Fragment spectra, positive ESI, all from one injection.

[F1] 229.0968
strong (>30%): 183.0913 [C12H11N2+ (loss of CH2O2)]
medium (5-30%): 229.0981 [C13H13N2O2+ precursor] 227.0804 209.0712 184.0946 181.0760 [C12H9N2+ (loss of CH4O2)] 168.0775 158.0964 [C11H12N+ (loss of C2HNO2)] 154.0652 [C11H8N+ (loss of C2H5NO2)] 143.0730 [C10H9N+•] 142.0646 [C10H8N+ (loss of C3H5NO2)] 115.0542 [C9H7+]
weak (<5%): 182.0800 157.0872 156.0800 146.0594 144.0806 130.0648 [C9H8N+ (loss of C4H5NO2)]
-> Tentatively CC1=NC(C(=O)O)Cc2c1[nH]c1ccccc21 (C13H12N2O2, [M+H]+). RT 3.0 min.
Structure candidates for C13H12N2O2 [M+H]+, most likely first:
- CC1=NC(C(=O)O)Cc2c1[nH]c1ccccc21: 66%
- other: 34%

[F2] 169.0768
strong (>30%): 169.0756 [C11H9N2+ precursor]
medium (5-30%): 154.0637 142.0656 [C10H8N+ (loss of HCN)] 116.9669 115.0535 [C9H7+ (loss of C2H2N2)] 84.9586
-> Ion C11H9N2+, likely [M+H]+ of C11H8N2; structure open. RT 3.0 min.
Structure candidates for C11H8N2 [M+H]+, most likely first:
- Norharman, c1ccc2c(c1)[nH]c1cnccc12: 10%
- Carboline, c1ccc2c(c1)[nH]c1ncccc12: 6%
- other: 84%

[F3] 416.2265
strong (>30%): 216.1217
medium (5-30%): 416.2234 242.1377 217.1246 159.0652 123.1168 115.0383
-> Ion formula probably C20H34NO8+. RT 3.3 min.

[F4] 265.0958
strong (>30%): 265.0968 [C16H13N2O2+ precursor] 206.0833 [C14H10N2+•]
medium (5-30%): 248.0914 247.0854 [C16H11N2O+ (loss of H2O)] 235.0866 [C15H11N2O+ (loss of CH2O)] 219.0891 207.0891 185.0704 [C11H9N2O+ (loss of C5H4O)] 167.0599 [C11H7N2+ (loss of C5H6O2)]
weak (<5%): 236.0922 220.0984 218.0804 209.1054 208.0961 205.0754 [C14H9N2+ (loss of C2H4O2)] 168.0640 149.0125 140.0475 131.0016
-> [M+H]+ of C16H12N2O2, probably Perlolyrine, OCc1ccc(-c2nccc3c2[nH]c2ccccc23)o1. RT 3.6 min.
Structure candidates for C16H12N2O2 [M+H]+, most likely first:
- Perlolyrine, OCc1ccc(-c2nccc3c2[nH]c2ccccc23)o1: 74%
- other: 26%

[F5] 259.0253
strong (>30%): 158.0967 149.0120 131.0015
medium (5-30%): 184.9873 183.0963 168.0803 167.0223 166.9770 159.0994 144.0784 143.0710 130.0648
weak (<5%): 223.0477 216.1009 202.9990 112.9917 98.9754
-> Reads as metal adduct ion. This scan alone may not settle the call. RT 3.7 min.

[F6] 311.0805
strong (>30%): 156.0767 [C6H10N3O2+] 156.0113 [C6H6NO2S+] 108.0444 [C6H6NO+]
medium (5-30%): 311.0805 [C12H15N4O4S+ precursor] 245.1027 [C12H13N4O2+ (loss of H2O2S)] 218.0226 [C6H8N3O4S+ (loss of C6H7N)] 173.0582 157.0795 155.0685 154.0609 [C6H8N3O2+] 92.0497 [C6H6N+]
weak (<5%): 230.0796 157.0141 141.0531 127.0497 125.0581 110.0599 109.0475 93.0550
-> [M+H]+ of C12H14N4O4S, probably Sulfadimethoxine, COc1cc(NS(=O)(=O)c2ccc(N)cc2)nc(OC)n1. Likely class: Benzene and substituted derivatives. RT 4.1 min.
Structure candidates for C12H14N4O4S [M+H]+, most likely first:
- Sulfadimethoxine, COc1cc(NS(=O)(=O)c2ccc(N)cc2)nc(OC)n1: 79%
- sulphamoprine, COc1cc(OC)nc(NS(=O)(=O)c2ccc(N)cc2)n1: 9%
- Sulfadoxine, COc1ncnc(NS(=O)(=O)c2ccc(N)cc2)c1OC: 5%
- other: 7%

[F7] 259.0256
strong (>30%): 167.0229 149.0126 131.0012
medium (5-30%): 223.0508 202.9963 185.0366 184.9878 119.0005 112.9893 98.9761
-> Reads as metal adduct ion. RT 4.2 min.

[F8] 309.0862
strong (>30%): 263.0807 [C16H11N2O2+ (loss of CH2O2)]
medium (5-30%): 309.0875 [C17H13N2O4+ precursor] 281.0922 [C16H13N2O3+ (loss of CO)] 264.0845 235.0861 [C15H11N2O+ (loss of C2H2O3)] 207.0914 [C14H11N2+] 206.0827 205.0751 [C14H9N2+] 156.0769 156.0122
weak (<5%): 234.0776 232.0624 221.0708 217.0745 208.0747 180.0802 108.0437 [C6H6NO+] 92.0500
-> [M+H]+ of C17H12N2O4, probably Flazin, O=C(O)c1cc2c([nH]c3ccccc32)c(-c2ccc(CO)o2)n1. Likely class: Harmala alkaloids. RT 4.2 min.
Structure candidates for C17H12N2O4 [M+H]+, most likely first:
- Flazin, O=C(O)c1cc2c([nH]c3ccccc32)c(-c2ccc(CO)o2)n1: 81%
- other: 19%

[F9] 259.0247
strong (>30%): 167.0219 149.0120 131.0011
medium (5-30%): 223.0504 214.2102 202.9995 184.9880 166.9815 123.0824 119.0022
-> Reads as metal adduct ion. RT 4.8 min.

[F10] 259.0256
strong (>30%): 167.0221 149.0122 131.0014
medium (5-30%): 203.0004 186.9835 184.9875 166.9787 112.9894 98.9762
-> Reads as metal adduct ion. RT 5.3 min.

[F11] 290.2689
strong (>30%): 290.2693 [C16H36NO3+ precursor] 242.2473 [C15H32NO+ (loss of CH4O2)]
medium (5-30%): 272.2581 [C16H34NO2+ (loss of H2O)] 243.2503 118.0874 88.0760 [C4H10NO+]
weak (<5%): 244.2547 210.2215 131.0853 122.0815 106.0868 74.0600
-> Ion formula probably C16H36NO3+. RT 5.5 min.
Structure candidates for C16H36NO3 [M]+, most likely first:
- dodecyl-hydroxy-bis(2-hydroxyethyl)azanium, CCCCCCCCCCCC[N+](O)(CCO)CCO: 43%
- other: 57%

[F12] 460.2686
strong (>30%): 135.0806 119.0856
medium (5-30%): 415.2125 371.2139 281.1372 218.1241 217.1223 207.1745 189.1628 136.0837 129.0552 120.0902 107.0851
weak (<5%): 439.3234 422.3118 421.3120 173.1345 147.0632 133.1017 133.0655
-> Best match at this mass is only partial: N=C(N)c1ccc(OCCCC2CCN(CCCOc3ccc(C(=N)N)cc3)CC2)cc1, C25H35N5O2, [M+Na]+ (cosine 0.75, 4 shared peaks). By mass alone: 135.0806 C9H11O+, 129.0552 C6H9O3+, 119.0856 C9H11+, 107.0851 C8H11+. RT 6.0 min.

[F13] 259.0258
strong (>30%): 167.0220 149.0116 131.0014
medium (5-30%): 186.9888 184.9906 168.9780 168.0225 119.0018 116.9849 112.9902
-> Reads as metal adduct ion. RT 6.4 min.

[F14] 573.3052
strong (>30%): 313.2733 [C19H37O3+]
medium (5-30%): 335.0732 [C9H20O11P+] 314.2752 155.0109 [C3H8O5P+]
weak (<5%): 393.2385 317.0608 315.2795 261.0376 239.2348 173.0176 98.9847 [H4O4P+]
-> Probably LPI 16:0, C25H49O12P, as [M+H]+. RT 6.5 min.

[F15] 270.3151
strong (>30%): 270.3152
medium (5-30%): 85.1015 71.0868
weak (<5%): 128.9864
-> The ion is C18H40N+. RT 7.5 min.

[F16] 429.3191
strong (>30%): 429.3192 [C22H46NaO6+ precursor]
medium (5-30%): 409.3416 255.2103 207.1755 205.1585 [C14H21O+] 189.1630 [C14H21+] 163.1477 [C12H19+] 161.1321 [C12H17+] 149.1326 [C11H17+] 135.1170 [C10H15+]
weak (<5%): 427.3594 269.2236 215.1821 201.1647 193.1571 [C11H22NaO+] 187.1495 177.1656 159.1145 147.1145 133.1021 [C10H13+] 121.1024 119.0797
-> Tentatively Laureth-5, CCCCCCCCCCCCOCCOCCOCCOCCOCCO or a related isomer (C22H46O6, [M+Na]+). Another ion of the same compound would help confirm this. RT 7.5 min.

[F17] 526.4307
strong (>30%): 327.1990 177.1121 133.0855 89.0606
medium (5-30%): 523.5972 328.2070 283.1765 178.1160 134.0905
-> Ion formula probably C27H60NO8+. This spectrum alone may not be enough to confirm it. RT 7.8 min.
Structure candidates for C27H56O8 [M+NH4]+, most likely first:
- CCCCCCCCCCCCCOCCOCCOCCOCCOCCOCCOCCO: 11%
- CC(C)CCCCCCCCCCOCCOCCOCCOCCOCCOCCOCCO: 9%
- other: 80%

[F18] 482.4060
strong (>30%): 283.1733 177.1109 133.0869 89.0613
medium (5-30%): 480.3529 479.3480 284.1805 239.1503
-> The ion is C25H56NO7+. This scan alone may not settle the call. RT 7.8 min.

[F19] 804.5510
strong (>30%): 804.5532 [C44H80NNaO8P+ precursor] 746.4832 [C41H72NaO8P+•] 745.4767 [C41H71NaO8P+ (loss of C3H9N)] 622.4919 621.4860 146.9813 [C2H5NaO4P+]
medium (5-30%): 747.4843 623.4897 600.5073 599.5018 465.2338 164.9929 [C2H7NaO5P+] 86.0976
weak (<5%): 621.4014 601.5070 524.3068 502.3241 466.2428 439.2246 263.2374 184.0764 [C12H10NO+] 147.9864
-> Ion C44H80NNaO8P+, likely [M+Na]+ of C44H80NO8P; structure open. Likely class: Glycerophospholipids. RT 8.8 min.

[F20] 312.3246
strong (>30%): 312.3266 [C20H42NO+ precursor]
medium (5-30%): 88.0750 [C4H10NO+]
weak (<5%): 310.3134
-> Ion C20H42NO+, likely [M+H]+ of C20H41NO; structure open. RT 9.0 min.
Structure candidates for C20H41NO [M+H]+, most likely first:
- 4-hexadecylmorpholine, CCCCCCCCCCCCCCCCN1CCOCC1: 20%
- other: 80%

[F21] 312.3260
strong (>30%): 312.3261 [C20H42NO+ precursor]
medium (5-30%): 88.0758 [C4H10NO+]
weak (<5%): 310.3175
-> Ion C20H42NO+, likely [M+H]+ of C20H41NO; structure open. RT 9.0 min.
Structure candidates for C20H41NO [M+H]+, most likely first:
- 4-hexadecylmorpholine, CCCCCCCCCCCCCCCCN1CCOCC1: 34%
- other: 66%

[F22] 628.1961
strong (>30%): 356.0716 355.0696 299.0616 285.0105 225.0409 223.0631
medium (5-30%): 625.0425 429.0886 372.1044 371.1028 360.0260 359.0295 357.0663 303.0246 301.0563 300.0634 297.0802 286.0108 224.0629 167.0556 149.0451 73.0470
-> Reads as siloxane background ion. RT 9.2 min.

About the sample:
Source given for the study: food metagenome
Acquired on: maXis
Preparation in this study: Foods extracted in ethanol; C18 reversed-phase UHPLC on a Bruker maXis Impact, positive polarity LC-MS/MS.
Extract: ethanol
Dose: 10x dilution
Method: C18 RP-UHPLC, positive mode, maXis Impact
Material: food
Study: FOOD Project - Plate 1
MassIVE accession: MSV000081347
